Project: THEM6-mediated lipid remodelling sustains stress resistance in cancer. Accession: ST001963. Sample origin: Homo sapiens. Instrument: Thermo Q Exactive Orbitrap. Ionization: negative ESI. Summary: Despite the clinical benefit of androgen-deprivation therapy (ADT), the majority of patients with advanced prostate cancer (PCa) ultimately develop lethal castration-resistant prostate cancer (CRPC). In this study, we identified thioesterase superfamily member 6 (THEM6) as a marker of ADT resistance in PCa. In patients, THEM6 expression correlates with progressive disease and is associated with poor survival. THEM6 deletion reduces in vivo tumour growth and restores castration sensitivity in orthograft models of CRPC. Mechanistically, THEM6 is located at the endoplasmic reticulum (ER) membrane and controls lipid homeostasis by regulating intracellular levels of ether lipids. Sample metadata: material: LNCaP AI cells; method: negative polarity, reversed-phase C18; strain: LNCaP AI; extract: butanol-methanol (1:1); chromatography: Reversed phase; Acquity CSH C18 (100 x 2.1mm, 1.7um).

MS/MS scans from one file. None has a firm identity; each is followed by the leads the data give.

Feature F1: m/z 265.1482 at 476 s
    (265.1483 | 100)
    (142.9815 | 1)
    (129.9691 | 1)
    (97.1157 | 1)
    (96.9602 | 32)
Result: Best ion formula, uncertain: C12H25O4S-.
Structure candidates for C12H26O4S [M-H]-, most likely first: Dodecyl sulfate, CCCCCCCCCCCCOS(=O)(=O)O: 30%; something else: 70%
Peak assignments: m/z 96.9602 HO4S-; m/z 265.1483 C12H25O4S- (precursor)

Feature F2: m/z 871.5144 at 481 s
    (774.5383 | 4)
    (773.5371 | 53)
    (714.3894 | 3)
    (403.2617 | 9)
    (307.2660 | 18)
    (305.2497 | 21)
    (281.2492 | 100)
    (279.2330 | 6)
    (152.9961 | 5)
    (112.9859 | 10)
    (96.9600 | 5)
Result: Likely the lipid PI 34:1 (C43H81O13P, [M+Cl]-). This ion alone may not settle the call.
Peak assignments: m/z 279.2330 C18H31O2-; m/z 281.2492 C18H33O2-; m/z 305.2497 C20H33O2-; m/z 307.2660 C20H35O2-; m/z 773.5371 C43H78ClO9- loss of H3PO4

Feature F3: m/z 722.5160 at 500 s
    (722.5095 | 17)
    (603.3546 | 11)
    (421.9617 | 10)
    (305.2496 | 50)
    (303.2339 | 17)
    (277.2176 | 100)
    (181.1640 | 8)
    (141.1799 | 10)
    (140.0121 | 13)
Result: C41H73NO7P-; most likely C41H74NO7P as [M-H]-. No structure assigned.
Peak assignments: m/z 140.0121 C2H7NO4P-; m/z 277.2176 C18H29O2-; m/z 303.2339 C20H31O2-; m/z 305.2496 C20H33O2-; m/z 722.5095 C41H73NO7P- (precursor)

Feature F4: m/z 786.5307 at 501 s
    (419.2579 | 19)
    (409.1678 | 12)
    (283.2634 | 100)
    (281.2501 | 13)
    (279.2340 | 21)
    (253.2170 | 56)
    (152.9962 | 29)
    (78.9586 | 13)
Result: Ion formula C42H77NO10P-; adduct and structure open. Class: Glycerophospholipids.
Peak assignments: m/z 78.9586 O3P-; m/z 152.9962 C3H6O5P-; m/z 253.2170 C16H29O2-; m/z 279.2340 C18H31O2-; m/z 281.2501 C18H33O2-; m/z 409.1678 C24H25O6-; m/z 419.2579 C21H40O6P-

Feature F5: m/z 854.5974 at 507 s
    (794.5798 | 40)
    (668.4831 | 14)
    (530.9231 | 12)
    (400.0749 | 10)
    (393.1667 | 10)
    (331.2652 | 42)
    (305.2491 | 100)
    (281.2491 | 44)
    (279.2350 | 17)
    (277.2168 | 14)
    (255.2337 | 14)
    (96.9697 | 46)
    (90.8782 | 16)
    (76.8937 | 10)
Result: C47H85NO10P-; most likely C46H84NO8P as [M+HCOO]-. No structure assigned.
Peak assignments: m/z 96.9697 H2O4P-; m/z 255.2337 C16H31O2-; m/z 277.2168 C18H29O2-; m/z 281.2491 C18H33O2-; m/z 305.2491 C20H33O2-; m/z 331.2652 C22H35O2-

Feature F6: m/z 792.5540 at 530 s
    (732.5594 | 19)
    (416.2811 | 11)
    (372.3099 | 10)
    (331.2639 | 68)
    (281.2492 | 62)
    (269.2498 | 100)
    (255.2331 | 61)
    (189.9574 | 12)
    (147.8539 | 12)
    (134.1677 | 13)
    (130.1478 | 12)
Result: A weak lead: PE 40:5, C45H80NO8P, [M-H]-.
Peak assignments: m/z 255.2331 C16H31O2-; m/z 269.2498 C17H33O2-; m/z 281.2492 C18H33O2-; m/z 331.2639 C22H35O2-; m/z 416.2811 C25H38NO4-

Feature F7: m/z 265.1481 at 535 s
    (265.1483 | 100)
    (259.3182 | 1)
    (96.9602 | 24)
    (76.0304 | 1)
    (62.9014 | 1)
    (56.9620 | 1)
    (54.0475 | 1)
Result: Candidate ion formulas, none certain: C12H25O4S- (60% of fragment height). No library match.

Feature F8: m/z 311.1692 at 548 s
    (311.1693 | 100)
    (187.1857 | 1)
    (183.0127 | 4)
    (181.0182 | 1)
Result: Best ion formula, uncertain: C17H27O3S-.
Structure candidates for C17H28O3S [M-H]-, most likely first: C11-LAS, CCCCCCC(CCCC)c1ccc(S(=O)(=O)O)cc1: 11%; 4-undecan-3-ylbenzenesulfonic acid, CCCCCCCCC(CC)c1ccc(S(=O)(=O)O)cc1: 4%; something else: 85%
Peak assignments: m/z 183.0127 C8H7O3S-; m/z 311.1693 C17H27O3S- (precursor)

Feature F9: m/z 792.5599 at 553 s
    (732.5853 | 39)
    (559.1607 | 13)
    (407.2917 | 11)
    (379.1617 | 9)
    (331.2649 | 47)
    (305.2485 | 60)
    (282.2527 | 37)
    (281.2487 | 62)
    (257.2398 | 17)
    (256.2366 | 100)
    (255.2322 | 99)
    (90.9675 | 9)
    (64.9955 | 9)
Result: Best ion formula, uncertain: C45H79NO8P-.

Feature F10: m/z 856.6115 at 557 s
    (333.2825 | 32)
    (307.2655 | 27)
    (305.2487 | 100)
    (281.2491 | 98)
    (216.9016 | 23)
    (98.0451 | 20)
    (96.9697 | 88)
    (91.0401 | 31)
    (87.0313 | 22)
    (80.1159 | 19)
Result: C47H87NO10P-; most likely C46H86NO8P as [M+HCOO]-. No structure assigned. Class: Glycerophospholipids.
Peak assignments: m/z 91.0401 C3H7O3-; m/z 96.9697 H2O4P-; m/z 281.2491 C18H33O2-; m/z 305.2487 C20H33O2-; m/z 307.2655 C20H35O2-

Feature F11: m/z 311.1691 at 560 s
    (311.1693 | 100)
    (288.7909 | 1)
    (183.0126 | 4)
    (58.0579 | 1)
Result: Tentatively C11-LAS, CCCCCCC(CCCC)c1ccc(S(=O)(=O)O)cc1 or a related isomer (C17H28O3S, [M-H]-).
Structure candidates for C17H28O3S [M-H]-, most likely first: C11-LAS, CCCCCCC(CCCC)c1ccc(S(=O)(=O)O)cc1: 12%; 4-undecan-3-ylbenzenesulfonic acid, CCCCCCCCC(CC)c1ccc(S(=O)(=O)O)cc1: 4%; something else: 84%
Peak assignments: m/z 183.0126 C8H7O3S-; m/z 311.1693 C17H27O3S- (precursor)

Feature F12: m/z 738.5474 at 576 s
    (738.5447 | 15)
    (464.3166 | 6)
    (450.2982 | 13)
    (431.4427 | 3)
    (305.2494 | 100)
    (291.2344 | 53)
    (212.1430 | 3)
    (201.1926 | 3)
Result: C42H77NO7P-; most likely C42H78NO7P as [M-H]-. No structure assigned.
Peak assignments: m/z 291.2344 C19H31O2-; m/z 305.2494 C20H33O2-; m/z 450.2982 C22H45NO6P-; m/z 464.3166 C23H47NO6P-; m/z 738.5447 C42H77NO7P- (precursor)

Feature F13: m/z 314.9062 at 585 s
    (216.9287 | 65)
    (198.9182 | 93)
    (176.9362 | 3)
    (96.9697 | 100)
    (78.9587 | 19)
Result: Likely inorganic or metal-containing ion.

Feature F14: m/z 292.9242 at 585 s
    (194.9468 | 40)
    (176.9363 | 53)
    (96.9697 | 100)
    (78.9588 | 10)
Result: Likely inorganic or metal-containing ion.

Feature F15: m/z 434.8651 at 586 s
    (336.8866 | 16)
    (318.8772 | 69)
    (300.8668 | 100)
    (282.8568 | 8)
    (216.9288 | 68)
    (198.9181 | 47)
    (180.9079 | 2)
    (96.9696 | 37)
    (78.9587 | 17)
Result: Likely inorganic or metal-containing ion.

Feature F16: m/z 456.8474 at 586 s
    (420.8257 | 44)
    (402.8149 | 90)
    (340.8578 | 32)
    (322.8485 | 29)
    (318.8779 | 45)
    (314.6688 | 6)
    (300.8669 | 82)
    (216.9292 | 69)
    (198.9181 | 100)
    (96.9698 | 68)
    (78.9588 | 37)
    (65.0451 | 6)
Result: Likely inorganic or metal-containing ion.

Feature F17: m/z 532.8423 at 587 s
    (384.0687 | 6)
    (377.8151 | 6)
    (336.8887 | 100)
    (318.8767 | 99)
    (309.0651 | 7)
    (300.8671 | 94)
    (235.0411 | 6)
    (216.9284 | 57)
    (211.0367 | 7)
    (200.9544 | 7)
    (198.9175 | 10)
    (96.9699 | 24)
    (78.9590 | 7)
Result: Likely inorganic or metal-containing ion.

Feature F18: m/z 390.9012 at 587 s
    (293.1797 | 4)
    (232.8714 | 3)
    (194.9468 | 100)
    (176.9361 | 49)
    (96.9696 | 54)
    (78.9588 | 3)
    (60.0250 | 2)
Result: Likely inorganic or metal-containing ion.

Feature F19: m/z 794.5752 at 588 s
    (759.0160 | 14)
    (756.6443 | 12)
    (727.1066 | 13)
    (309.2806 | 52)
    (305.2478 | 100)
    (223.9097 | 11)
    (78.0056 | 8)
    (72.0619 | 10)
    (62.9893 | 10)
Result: Likely the lipid PE 40:4 (C45H82NO8P, [M-H]-).
Peak assignments: m/z 305.2478 C20H33O2-; m/z 309.2806 C20H37O2-

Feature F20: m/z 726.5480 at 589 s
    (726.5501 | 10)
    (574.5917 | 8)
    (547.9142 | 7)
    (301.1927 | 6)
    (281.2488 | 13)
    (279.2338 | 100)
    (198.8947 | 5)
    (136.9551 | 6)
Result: C41H77NO7P-; most likely C41H78NO7P as [M-H]-. No structure assigned.
Peak assignments: m/z 279.2338 C18H31O2-; m/z 281.2488 C18H33O2-; m/z 574.5917 C39H76NO-; m/z 726.5501 C41H77NO7P- (precursor)

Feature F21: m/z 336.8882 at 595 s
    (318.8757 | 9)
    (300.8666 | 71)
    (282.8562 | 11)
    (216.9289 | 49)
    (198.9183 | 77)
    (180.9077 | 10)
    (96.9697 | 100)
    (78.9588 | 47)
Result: Likely inorganic or metal-containing ion.

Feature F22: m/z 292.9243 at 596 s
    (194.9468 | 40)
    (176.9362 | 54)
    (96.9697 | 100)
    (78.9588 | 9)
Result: Likely inorganic or metal-containing ion.
